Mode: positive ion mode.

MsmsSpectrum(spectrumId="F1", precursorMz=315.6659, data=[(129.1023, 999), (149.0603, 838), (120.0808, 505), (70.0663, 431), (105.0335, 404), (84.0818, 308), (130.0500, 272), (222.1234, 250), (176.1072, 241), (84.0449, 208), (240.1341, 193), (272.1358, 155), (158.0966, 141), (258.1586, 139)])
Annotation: Fragments with one fitting formula: 84.0449 C4H6NO+. tR 2.8 min.

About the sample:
Organism or sample type: Homo sapiens
MS platform: maXis
Preparation in this study: Stool swabs extracted in 1:9 water:ethanol overnight at -20 C; milk extracted with methanol (1:4), resuspended in 1:1 methanol:water. C18 UHPLC, Bruker maXis HD qToF, positive mode MS/MS.
Study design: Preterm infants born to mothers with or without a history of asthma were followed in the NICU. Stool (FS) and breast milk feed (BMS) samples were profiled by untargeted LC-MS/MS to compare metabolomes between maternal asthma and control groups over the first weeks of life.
Material: milk feed
Clinical group: preterm infant
Method: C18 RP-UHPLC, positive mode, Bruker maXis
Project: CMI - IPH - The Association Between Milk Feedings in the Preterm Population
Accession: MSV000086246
